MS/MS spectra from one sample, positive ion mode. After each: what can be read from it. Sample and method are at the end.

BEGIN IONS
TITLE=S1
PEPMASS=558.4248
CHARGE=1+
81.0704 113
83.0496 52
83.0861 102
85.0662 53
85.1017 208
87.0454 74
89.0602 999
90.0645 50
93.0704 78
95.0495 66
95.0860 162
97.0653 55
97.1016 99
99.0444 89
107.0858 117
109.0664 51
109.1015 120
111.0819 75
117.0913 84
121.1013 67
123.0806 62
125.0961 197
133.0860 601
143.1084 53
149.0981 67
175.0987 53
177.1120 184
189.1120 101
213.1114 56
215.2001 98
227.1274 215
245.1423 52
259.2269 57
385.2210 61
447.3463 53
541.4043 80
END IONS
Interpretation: Small ions: 133.0860 C6H13O3+, 125.0961 C8H13O+, 123.0806 C8H11O+, 121.1013 C9H13+, 117.0913 C6H13O2+, 109.1015 C8H13+, 107.0858 C8H11+, 99.0444 C5H7O2+, 97.1016 C7H13+, 97.0653 C6H9O+, 95.0860 C7H11+, 95.0495 C6H7O+, 93.0704 C7H9+, 89.0602 C4H9O2+, 85.1017 C6H13+, 83.0861 C6H11+, 83.0496 C5H7O+, 81.0704 C6H9+. Possible markers: 133.0860 (polyethylene glycol unit), 89.0602 (polyethylene glycol unit). No formula scored well. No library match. Observed at 5.1 min.

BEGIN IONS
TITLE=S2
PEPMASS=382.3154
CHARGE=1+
79.0549 59 C6H7+
81.0704 150 C6H9+
83.0869 63
85.0654 53 C5H9O+
85.1017 185 C6H13+
89.0602 999 C4H9O2+
91.0556 52
93.0704 108 C7H9+
95.0495 51 C6H7O+
95.0859 187 C7H11+
97.0652 49 C6H9O+
97.1017 81 C7H13+
99.0445 87 C5H7O2+
105.0702 50 C8H9+
107.0860 117 C8H11+
109.0650 73 C7H9O+
109.1015 311 C8H13+
111.0819 67
119.0858 92 C9H11+
121.1012 112 C9H13+
123.0808 52 C8H11O+
125.0962 89 C8H13O+
127.1123 54 C8H15O+
133.0859 555 C6H13O3+
135.1184 52
137.0977 62
147.1169 50 C11H15+
155.1064 61 C9H15O2+
163.1118 53 C11H15O+
173.1198 50
177.1147 80
215.2040 72
239.1484 198 C10H23O6+
291.2009 58
365.2896 297 C19H41O6+ loss of NH3
366.2933 99
END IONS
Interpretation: Tentatively 3,6,9,12,15-Pentaoxatetracosan-1-ol, CCCCCCCCCOCCOCCOCCOCCOCCO or a related isomer (C19H40O6, [M+NH4]+). Confidence 0.50. Observed at 5.1 min.
Chance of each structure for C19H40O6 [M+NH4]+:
32% 3,6,9,12,15-Pentaoxatetracosan-1-ol, CCCCCCCCCOCCOCCOCCOCCOCCO
68% other

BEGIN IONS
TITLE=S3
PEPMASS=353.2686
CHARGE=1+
79.0548 339 C6H7+
81.0704 964 C6H9+
83.0869 207
91.0546 185 C7H7+
93.0703 632 C7H9+
95.0860 999 C7H11+
97.1017 201 C7H13+
99.0809 259 C6H11O+
105.0701 216 C8H9+
107.0858 534 C8H11+
109.1015 559 C8H13+
111.0807 148 C7H11O+
119.0871 250
121.1013 638 C9H13+
123.1170 247 C9H15+
125.0963 167 C8H13O+
131.0856 224 C10H11+
133.1012 303 C10H13+
135.1168 429 C10H15+
139.1118 227 C9H15O+
142.9384 249
145.1012 281 C11H13+
147.1167 256 C11H15+
149.0983 150
149.1325 359 C11H17+
159.1166 197 C12H15+
161.1324 255 C12H17+
163.1480 262 C12H19+
173.1323 251 C13H17+
187.1509 156
243.2104 388 C18H27+
261.2211 937 C18H29O+ loss of C3H8O3
262.2248 230
277.2208 256
294.2429 439
295.2319 175
END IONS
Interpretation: Tentatively the lipid MG 18:3 (C21H36O4, [M+H]+). Confidence 0.55. Observed at 5.1 min.

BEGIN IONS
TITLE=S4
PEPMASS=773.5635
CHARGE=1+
79.0548 91 C6H7+
81.0705 173 C6H9+
83.0496 66 C5H7O+
83.0861 95 C6H11+
87.0455 148
89.0602 316 C4H9O2+
93.0713 143
95.0495 87 C6H7O+
95.0860 144 C7H11+
97.0662 139
97.1016 170 C7H13+
99.0446 71 C5H7O2+
99.0809 117 C6H11O+
101.0966 79 C6H13O+
105.0703 77 C8H9+
107.0858 148 C8H11+
109.0652 78 C7H9O+
109.1014 143 C8H13+
111.0809 81 C7H11O+
115.0756 287 C6H11O2+
117.0912 999 C6H13O2+
119.0858 76 C9H11+
121.1013 84 C9H13+
123.0805 103 C8H11O+
125.0962 322 C8H13O+
133.0859 199 C6H13O3+
135.0804 93 C9H11O+
137.0978 71
149.0981 78
153.0929 105
167.1072 85 C10H15O2+
175.1328 319 C9H19O3+
189.1147 182
227.1273 400 C12H19O4+
233.1745 86 C12H25O4+
447.3464 85
END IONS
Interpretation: Tentative composition C39H81O14+. Another ion of the same compound would help confirm this. Confidence 0.67. Observed at 5.2 min.

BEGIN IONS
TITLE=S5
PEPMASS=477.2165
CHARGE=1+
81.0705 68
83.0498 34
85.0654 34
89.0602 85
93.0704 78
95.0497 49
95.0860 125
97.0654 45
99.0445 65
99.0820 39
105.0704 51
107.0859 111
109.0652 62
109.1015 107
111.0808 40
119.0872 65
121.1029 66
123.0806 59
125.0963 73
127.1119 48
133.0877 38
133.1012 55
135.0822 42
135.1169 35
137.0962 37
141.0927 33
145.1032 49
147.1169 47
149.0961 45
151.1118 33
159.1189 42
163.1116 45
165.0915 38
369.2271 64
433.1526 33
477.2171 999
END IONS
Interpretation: Small ions: 165.0915 C10H13O2+, 163.1116 C11H15O+, 151.1118 C10H15O+, 149.0961 C10H13O+, 147.1169 C11H15+, 137.0962 C9H13O+, 135.1169 C10H15+, 133.1012 C10H13+, 127.1119 C8H15O+, 125.0963 C8H13O+, 123.0806 C8H11O+, 111.0808 C7H11O+, 109.1015 C8H13+, 109.0652 C7H9O+, 107.0859 C8H11+, 105.0704 C8H9+, 99.0445 C5H7O2+, 97.0654 C6H9O+, 95.0860 C7H11+, 95.0497 C6H7O+, 93.0704 C7H9+, 89.0602 C4H9O2+, 85.0654 C5H9O+, 83.0498 C5H7O+, 81.0705 C6H9+. Possible markers: 89.0602 (polyethylene glycol unit). No formula scored well. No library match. Observed at 5.2 min.

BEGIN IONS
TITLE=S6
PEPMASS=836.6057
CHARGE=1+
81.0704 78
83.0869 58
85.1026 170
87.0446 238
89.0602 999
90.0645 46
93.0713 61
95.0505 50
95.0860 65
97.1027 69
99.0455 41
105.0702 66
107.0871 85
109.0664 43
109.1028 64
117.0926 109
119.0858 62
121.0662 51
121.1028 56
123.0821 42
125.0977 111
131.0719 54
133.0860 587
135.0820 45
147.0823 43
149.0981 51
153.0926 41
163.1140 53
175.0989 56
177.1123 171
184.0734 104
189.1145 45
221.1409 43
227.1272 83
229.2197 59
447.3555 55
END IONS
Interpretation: Small ions: 133.0860 C6H13O3+, 119.0858 C9H11+, 105.0702 C8H9+, 95.0860 C7H11+, 89.0602 C4H9O2+, 87.0446 C4H7O2+, 81.0704 C6H9+. Possible markers: 133.0860 (polyethylene glycol unit), 89.0602 (polyethylene glycol unit). No formula scored well. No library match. Observed at 5.2 min.

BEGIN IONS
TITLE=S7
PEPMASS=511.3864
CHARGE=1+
81.0705 39
83.0861 55 C6H11+
85.1017 235 C6H13+
87.0446 83 C4H7O2+
89.0602 999 C4H9O2+
90.0635 44
93.0704 37
95.0496 22
95.0860 55 C7H11+
97.1015 37
99.0444 29
99.1173 21
105.0703 32
107.0858 48 C8H11+
109.1014 51 C8H13+
111.0809 28
117.0912 54 C6H13O2+
119.0856 25
121.0650 38
121.1012 29
123.0806 25
125.0962 55 C8H13O+
131.0703 22
133.0860 441 C6H13O3+
134.0893 37
135.0806 20
141.1636 25
165.0910 20
177.1121 128 C8H17O4+
185.1897 22
213.1846 66 C13H25O2+
229.2159 36
447.3465 30
467.3593 24
END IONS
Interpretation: Tentative composition C26H55O9+. Confidence 0.64. Observed at 5.2 min.
Chance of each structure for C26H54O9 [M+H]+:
32% CCCCCCCCCCOCCOCCOCCOCCOCCOCCOCCOCCO
3% CC(C)CCCCCCCOCCOCCOCCOCCOCCOCCOCCOCCO
65% other

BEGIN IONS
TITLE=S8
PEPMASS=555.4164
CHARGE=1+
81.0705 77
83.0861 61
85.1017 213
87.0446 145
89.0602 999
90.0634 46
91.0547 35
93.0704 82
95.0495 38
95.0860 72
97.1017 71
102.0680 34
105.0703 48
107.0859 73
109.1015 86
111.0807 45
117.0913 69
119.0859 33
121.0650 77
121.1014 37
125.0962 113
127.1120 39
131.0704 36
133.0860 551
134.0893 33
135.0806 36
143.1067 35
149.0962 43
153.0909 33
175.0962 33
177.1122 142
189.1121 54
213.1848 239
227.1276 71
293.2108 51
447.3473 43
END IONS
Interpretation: Small ions: 133.0860 C6H13O3+, 125.0962 C8H13O+, 121.0650 C8H9O+, 117.0913 C6H13O2+, 109.1015 C8H13+, 107.0859 C8H11+, 97.1017 C7H13+, 95.0860 C7H11+, 93.0704 C7H9+, 89.0602 C4H9O2+, 87.0446 C4H7O2+, 85.1017 C6H13+, 83.0861 C6H11+, 81.0705 C6H9+. Possible markers: 133.0860 (polyethylene glycol unit), 89.0602 (polyethylene glycol unit). No formula scored well. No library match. Observed at 5.2 min.

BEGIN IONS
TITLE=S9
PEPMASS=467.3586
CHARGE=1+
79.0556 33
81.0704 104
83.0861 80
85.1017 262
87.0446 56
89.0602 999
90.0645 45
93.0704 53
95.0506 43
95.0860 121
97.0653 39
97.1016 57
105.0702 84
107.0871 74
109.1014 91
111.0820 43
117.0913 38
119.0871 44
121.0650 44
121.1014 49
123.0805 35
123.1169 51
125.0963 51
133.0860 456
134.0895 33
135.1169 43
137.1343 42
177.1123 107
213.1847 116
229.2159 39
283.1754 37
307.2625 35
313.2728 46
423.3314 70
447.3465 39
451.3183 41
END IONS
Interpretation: Small ions: 133.0860 C6H13O3+, 125.0963 C8H13O+, 123.1169 C9H15+, 109.1014 C8H13+, 105.0702 C8H9+, 97.1016 C7H13+, 95.0860 C7H11+, 93.0704 C7H9+, 89.0602 C4H9O2+, 87.0446 C4H7O2+, 85.1017 C6H13+, 83.0861 C6H11+, 81.0704 C6H9+. Possible markers: 133.0860 (polyethylene glycol unit), 89.0602 (polyethylene glycol unit). Candidate ion formulas, none certain: C24H51O8+ 0.38. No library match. Observed at 5.3 min.

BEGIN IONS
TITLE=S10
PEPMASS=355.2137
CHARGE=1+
85.1017 70 C6H13+
89.0602 372 C4H9O2+
90.0635 20
107.0705 999 C4H11O3+
108.0738 51
109.1014 35
275.2578 21
END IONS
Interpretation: [M+H]+ of C16H34O6S; probably 2-(2-dodecoxyethoxy)ethyl hydrogen sulfate, CCCCCCCCCCCCOCCOCCOS(=O)(=O)O or a near isomer. Class: Organic sulfuric acids and derivatives. Confidence 0.73. Observed at 5.3 min.
Chance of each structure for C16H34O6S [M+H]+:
73% 2-(2-dodecoxyethoxy)ethyl hydrogen sulfate, CCCCCCCCCCCCOCCOCCOS(=O)(=O)O
27% other

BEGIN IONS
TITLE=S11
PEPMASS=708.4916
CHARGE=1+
81.0705 88 C6H9+
83.0861 62 C6H11+
87.0446 222 C4H7O2+
89.0602 999 C4H9O2+
93.0704 95 C7H9+
95.0860 111 C7H11+
97.1016 94 C7H13+
107.0859 129 C8H11+
109.1015 131 C8H13+
119.0857 74 C9H11+
121.0650 160 C8H9O+
121.1028 64
125.0963 140 C8H13O+
131.0706 85 C6H11O3+
133.0860 658 C6H13O3+
135.0804 74 C9H11O+
147.0805 101 C10H11O+
149.0960 105 C10H13O+
151.1137 60
163.1116 68 C11H15O+
165.0909 115 C10H13O2+
167.1065 58 C10H15O2+
175.0987 75
177.1144 184 C11H15NO+•
184.0734 100 C9H12O4+•
189.1147 90
227.1271 140 C12H19O4+
233.1898 189 C16H25O+
277.2161 289 C18H29O2+
278.2200 60
293.2108 100 C18H29O3+
321.2424 238 C20H33O3+
365.1356 642
366.1390 674 C14H24NO10+
367.1418 122
691.4660 70
END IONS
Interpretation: Tentative composition C36H70NO12+. A better scan would help confirm this. Confidence 0.90. Observed at 5.3 min.

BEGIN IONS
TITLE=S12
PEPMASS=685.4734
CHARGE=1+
89.0602 151 C4H9O2+
133.0859 87 C6H13O3+
227.2003 999 C14H27O2+
228.2037 163
END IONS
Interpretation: [M+H]+ of C34H68O13; probably CCCCCCCCCCCC(=O)OCCOCCOCCOCCOCCOCCOCCOCCOCCOCCOCCO or a near isomer. Class: Fatty Acyls. Confidence 0.74. Observed at 5.4 min.
Chance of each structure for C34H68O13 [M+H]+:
74% CCCCCCCCCCCC(=O)OCCOCCOCCOCCOCCOCCOCCOCCOCCOCCOCCO
26% other

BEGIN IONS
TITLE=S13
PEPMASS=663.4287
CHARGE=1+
81.0706 6 C6H9+
85.1017 23 C6H13+
87.0446 28 C4H7O2+
88.0488 5
89.0602 125 C4H9O2+
90.0645 14
93.0704 6 C7H9+
95.0870 8
107.0860 8 C8H11+
109.1026 6
119.0872 5
121.0650 22 C8H9O+
122.0698 6
131.0704 9 C6H11O3+
133.0860 65 C6H13O3+
134.0894 15
135.1186 5
145.1031 5
147.0823 11
149.0963 11 C10H13O+
163.1139 7
165.0911 10 C10H13O2+
175.0989 5
177.1122 18 C8H17O4+
184.0732 22 C9H12O4+•
247.2054 16 C17H27O+
248.2088 14
291.2316 17 C19H31O2+
292.2345 17
463.2502 18 C20H40NaO10+
663.4286 999 C32H64NaO12+ (precursor)
END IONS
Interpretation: [M+Na]+ of C32H64O12; probably CCCCCCCCCCCC(=O)OCCOCCOCCOCCOCCOCCOCCOCCOCCOCCO or a near isomer. Class: Fatty Acyls. Another ion of the same compound would help confirm this. Confidence 0.73. Observed at 5.4 min.

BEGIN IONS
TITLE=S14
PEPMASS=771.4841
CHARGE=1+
81.0712 15
83.0870 9
85.1017 24 C6H13+
87.0445 25 C4H7O2+
89.0602 144 C4H9O2+
93.0702 13 C7H9+
95.0506 8
95.0860 18 C7H11+
97.1025 13
105.0713 10
107.0859 13 C8H11+
109.0660 8
109.1014 14 C8H13+
111.0436 9
117.0913 20 C6H13O2+
119.0870 9
121.0663 10
121.1027 10
123.0820 9
125.0962 21 C8H13O+
133.0859 84 C6H13O3+
149.0981 10
153.0930 8
155.0702 9
163.1140 9
177.1146 22
189.1149 10
199.0971 11 C10H15O4+
227.1273 21 C12H19O4+
227.2000 43 C14H27O2+
447.3563 9
507.2866 8
685.3735 20
693.3615 8
693.4753 238
771.4857 999 C39H72NaO13+ (precursor)
END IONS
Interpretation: Likely formula C39H72O13 ([M+Na]+, ion C39H72NaO13+). Another ion of the same compound would help confirm this. Confidence 0.71. Observed at 5.5 min.

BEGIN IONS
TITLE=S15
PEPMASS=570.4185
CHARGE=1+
83.0861 21
85.1017 154 C6H13+
87.0446 79 C4H7O2+
89.0602 654 C4H9O2+
90.0635 29
97.1016 25
99.1172 23
103.0393 85 C4H7O3+
109.1015 24
111.1171 24
113.1327 21
117.0912 32
131.0704 25
133.0859 477 C6H13O3+
134.0892 37
177.1120 162 C8H17O4+
221.1380 31
227.2003 999 C14H27O2+
228.2037 173
371.2271 57 C16H35O9+
385.2060 21
553.4332 61
554.4374 25
END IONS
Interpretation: Tentatively CCCCCCCCCCCC(=O)OCCOCCOCCOCCOCCOCCOCCOCCO or a related isomer (C28H56O10, [M+NH4]+). A better scan would help confirm this. Confidence 0.57. Observed at 5.5 min.
Chance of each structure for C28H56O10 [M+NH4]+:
57% CCCCCCCCCCCC(=O)OCCOCCOCCOCCOCCOCCOCCOCCO
43% other

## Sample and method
Organism or sample type: Homo sapiens
Mass spectrometer: Q Exactive
Preparation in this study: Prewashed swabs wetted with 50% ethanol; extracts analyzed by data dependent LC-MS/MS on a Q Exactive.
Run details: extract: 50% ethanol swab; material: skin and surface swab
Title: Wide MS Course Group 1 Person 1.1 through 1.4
